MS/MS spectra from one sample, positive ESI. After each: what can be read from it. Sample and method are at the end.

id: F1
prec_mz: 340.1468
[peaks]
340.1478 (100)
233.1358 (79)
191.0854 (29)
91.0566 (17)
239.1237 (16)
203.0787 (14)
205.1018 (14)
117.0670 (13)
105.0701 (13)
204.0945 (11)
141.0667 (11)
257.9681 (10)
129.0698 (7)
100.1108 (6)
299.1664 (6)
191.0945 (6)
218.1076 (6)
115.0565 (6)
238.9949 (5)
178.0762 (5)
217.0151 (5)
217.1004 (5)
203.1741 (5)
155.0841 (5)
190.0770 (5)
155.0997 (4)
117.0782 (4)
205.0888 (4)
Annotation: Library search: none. Formula: undetermined. By mass alone: 129.0698 C10H9+, 105.0701 C8H9+. Retention 1.0 min.

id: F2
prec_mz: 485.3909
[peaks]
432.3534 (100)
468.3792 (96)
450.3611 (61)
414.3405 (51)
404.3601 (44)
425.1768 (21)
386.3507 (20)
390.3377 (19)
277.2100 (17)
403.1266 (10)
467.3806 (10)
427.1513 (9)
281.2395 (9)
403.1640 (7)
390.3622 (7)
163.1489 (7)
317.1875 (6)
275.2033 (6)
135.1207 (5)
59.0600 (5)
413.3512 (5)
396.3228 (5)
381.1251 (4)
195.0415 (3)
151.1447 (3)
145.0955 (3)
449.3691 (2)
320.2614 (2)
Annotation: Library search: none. Formula: undetermined. By mass alone: 163.1489 C12H19+, 59.0600 C2H7N2+. Retention 1.0 min.

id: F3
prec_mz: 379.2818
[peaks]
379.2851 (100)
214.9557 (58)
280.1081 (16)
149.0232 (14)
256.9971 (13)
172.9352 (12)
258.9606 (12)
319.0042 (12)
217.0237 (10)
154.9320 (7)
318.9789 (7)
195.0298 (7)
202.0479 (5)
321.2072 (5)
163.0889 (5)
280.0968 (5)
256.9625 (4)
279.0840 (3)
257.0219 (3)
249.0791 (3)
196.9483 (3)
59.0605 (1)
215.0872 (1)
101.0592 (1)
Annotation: The ion is C21H40NaO4+. Another ion of the same compound would help confirm this. Retention 3.0 min.

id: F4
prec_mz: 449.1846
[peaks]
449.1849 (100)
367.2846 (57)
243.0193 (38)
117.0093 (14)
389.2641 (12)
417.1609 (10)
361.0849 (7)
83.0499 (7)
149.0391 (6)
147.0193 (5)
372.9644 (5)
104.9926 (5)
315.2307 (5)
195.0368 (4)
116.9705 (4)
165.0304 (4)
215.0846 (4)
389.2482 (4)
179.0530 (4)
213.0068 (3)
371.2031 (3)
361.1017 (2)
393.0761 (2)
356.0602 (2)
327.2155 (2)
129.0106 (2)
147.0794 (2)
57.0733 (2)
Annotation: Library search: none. Formula: undetermined. Losses from the precursor: CH4O to 417.1609. By mass alone: 83.0499 C5H7O+. Retention 3.3 min.

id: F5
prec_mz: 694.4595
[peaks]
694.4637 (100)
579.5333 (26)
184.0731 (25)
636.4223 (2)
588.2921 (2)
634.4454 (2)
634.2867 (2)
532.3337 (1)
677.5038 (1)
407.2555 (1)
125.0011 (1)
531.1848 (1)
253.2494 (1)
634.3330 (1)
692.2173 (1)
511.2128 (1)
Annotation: Tentative composition C35H69NO10P+. Retention 2.1 min.

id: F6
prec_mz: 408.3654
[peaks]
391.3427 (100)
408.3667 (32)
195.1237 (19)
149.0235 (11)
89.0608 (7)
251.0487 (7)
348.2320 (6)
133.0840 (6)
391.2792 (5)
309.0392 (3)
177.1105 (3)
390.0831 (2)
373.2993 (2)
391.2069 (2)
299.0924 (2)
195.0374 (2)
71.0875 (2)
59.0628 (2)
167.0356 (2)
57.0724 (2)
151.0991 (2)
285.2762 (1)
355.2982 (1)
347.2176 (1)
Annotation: Likely formula C22H46O5 ([M+NH4]+, ion C22H50NO5+). Class: Organooxygen compounds. This scan alone may not settle the call. Estimated probability 0.82. Retention 2.8 min.
Structure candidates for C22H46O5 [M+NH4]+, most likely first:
  2-[2-[2-(2-tetradecoxyethoxy)ethoxy]ethoxy]ethanol, CCCCCCCCCCCCCCOCCOCCOCCOCCO, p=0.41
  something else, p=0.59
Fragment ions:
  408.3667 precursor
  391.3427 C22H47O5+
  195.1237 C8H19O5+

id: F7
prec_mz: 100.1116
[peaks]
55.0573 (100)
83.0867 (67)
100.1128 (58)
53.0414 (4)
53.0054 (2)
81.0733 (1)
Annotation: Tentative composition C6H14N+. This scan alone may not settle the call. Retention 1.1 min.

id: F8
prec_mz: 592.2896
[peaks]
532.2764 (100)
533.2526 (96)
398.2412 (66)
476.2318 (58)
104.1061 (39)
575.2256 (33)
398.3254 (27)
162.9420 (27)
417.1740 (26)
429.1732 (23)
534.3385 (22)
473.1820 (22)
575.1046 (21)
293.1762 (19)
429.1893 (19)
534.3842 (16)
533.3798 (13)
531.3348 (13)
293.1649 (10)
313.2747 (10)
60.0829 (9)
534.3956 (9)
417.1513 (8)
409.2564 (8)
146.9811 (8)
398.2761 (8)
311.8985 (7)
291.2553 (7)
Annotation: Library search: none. Formula: undetermined. By mass alone: 104.1061 C5H14NO+. Retention 1.3 min.

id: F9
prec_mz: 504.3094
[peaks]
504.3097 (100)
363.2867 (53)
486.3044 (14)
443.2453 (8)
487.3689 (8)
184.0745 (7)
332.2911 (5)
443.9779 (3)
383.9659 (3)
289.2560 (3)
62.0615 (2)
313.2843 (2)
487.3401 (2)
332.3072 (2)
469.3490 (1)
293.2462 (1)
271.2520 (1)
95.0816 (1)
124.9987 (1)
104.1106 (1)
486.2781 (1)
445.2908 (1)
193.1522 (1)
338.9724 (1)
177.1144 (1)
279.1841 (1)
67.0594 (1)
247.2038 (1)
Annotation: Tentative composition C25H47NO7P+. This scan alone may not settle the call. Retention 1.6 min.

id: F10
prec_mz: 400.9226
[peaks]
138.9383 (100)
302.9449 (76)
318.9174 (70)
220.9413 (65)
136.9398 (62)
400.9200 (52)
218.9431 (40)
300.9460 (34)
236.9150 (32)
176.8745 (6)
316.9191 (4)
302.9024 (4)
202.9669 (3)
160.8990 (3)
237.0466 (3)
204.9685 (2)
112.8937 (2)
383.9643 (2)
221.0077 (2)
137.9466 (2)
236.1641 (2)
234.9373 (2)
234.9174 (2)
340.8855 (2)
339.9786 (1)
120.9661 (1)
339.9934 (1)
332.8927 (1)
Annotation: Likely inorganic or metal-containing ion. Estimated probability 0.80. Retention 0.4 min.

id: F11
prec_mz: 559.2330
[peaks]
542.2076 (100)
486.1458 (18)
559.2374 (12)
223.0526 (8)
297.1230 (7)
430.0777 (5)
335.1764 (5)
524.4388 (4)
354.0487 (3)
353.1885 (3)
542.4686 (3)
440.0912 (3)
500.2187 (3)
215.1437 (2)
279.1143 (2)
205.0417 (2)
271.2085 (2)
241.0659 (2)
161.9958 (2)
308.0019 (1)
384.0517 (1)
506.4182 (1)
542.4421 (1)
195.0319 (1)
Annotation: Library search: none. Formula candidates: C25H39N2O10S+, score 0.11. Losses from the precursor: NH3 to 542.2076. Retention 1.5 min.

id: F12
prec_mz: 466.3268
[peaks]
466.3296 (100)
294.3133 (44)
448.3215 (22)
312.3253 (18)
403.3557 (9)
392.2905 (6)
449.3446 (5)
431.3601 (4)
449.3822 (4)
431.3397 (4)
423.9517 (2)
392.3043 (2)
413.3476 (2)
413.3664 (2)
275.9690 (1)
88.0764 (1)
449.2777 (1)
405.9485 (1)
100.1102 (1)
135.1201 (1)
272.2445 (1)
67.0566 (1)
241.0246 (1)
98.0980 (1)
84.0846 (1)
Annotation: The ion is C23H49NO6P+. This scan alone may not settle the call. Retention 3.0 min.

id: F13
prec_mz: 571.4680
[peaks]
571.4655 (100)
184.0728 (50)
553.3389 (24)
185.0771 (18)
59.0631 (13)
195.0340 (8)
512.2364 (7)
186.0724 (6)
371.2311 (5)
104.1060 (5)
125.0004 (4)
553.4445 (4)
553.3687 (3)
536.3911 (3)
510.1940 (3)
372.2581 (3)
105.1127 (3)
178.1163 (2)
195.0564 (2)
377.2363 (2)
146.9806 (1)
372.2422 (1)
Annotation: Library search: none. Formula: undetermined. By mass alone: 105.1127 C3H13N4+, 104.1060 C5H14NO+. Retention 1.4 min.

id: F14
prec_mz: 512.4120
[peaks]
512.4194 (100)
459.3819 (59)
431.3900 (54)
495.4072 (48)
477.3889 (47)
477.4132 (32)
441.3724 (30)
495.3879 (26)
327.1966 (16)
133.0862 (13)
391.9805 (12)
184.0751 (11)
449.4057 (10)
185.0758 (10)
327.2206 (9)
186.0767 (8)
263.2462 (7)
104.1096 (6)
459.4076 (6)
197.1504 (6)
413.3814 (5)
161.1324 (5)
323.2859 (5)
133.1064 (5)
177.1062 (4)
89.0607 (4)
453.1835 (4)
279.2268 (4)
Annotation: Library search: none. Formula candidates: C33H54NO3+, score 0.20. Losses from the precursor: NH3 to 495.3879. By mass alone: 161.1324 C12H17+, 89.0607 C4H9O2+. Retention 2.4 min.

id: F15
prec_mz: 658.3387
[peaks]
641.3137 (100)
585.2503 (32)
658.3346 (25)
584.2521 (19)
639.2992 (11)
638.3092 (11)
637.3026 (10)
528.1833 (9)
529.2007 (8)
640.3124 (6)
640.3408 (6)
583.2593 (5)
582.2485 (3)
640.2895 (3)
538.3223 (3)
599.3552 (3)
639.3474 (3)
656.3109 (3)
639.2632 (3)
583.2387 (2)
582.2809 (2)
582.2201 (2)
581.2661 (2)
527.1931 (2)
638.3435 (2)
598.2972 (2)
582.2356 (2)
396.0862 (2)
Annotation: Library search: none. Formula: undetermined. Losses from the precursor: NH3 to 641.3137. Retention 2.7 min.

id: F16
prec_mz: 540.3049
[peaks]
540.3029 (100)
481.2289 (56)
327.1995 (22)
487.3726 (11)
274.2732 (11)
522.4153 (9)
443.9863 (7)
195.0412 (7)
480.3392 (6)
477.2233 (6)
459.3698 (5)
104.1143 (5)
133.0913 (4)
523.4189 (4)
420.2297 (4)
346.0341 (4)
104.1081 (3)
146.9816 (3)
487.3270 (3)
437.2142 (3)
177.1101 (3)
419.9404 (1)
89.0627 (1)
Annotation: The ion is C26H48NNaO7P+. Another ion of the same compound would help confirm this. Retention 1.1 min.

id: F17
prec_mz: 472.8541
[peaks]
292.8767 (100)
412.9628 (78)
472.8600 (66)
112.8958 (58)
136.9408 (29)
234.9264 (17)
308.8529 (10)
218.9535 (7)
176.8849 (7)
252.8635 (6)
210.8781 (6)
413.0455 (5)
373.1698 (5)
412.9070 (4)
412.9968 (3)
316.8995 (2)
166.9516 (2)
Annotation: Likely inorganic or metal-containing ion. Estimated probability 0.80. Retention 0.5 min.

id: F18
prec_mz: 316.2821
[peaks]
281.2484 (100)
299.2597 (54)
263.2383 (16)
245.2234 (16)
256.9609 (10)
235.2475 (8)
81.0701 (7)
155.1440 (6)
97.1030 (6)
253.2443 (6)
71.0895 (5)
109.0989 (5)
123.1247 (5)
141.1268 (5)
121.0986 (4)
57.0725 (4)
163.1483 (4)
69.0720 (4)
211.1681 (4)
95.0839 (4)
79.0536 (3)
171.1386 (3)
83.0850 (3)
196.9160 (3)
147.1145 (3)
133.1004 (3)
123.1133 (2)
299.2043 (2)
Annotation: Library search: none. Formula candidates: C18H38NO3+, score 0.36. By mass alone: 81.0701 C6H9+. Retention 1.1 min.

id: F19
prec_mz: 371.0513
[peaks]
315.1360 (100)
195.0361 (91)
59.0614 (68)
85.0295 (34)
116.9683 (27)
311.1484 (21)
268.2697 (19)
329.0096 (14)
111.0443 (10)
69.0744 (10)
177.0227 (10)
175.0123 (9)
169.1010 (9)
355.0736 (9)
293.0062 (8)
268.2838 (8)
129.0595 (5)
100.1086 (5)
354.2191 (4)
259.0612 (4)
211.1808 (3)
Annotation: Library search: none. Formula: undetermined. By mass alone: 169.1010 C13H13+, 85.0295 C4H5O2+, 59.0614 C2H7N2+. Retention 0.9 min.

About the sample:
Species: Homo sapiens
Treatment: electroconvulsive therapy
Method: QTOF positive mode
Material: blood plasma
Time: baseline before first ECT
Clinical group: treatment-resistant depression
Title: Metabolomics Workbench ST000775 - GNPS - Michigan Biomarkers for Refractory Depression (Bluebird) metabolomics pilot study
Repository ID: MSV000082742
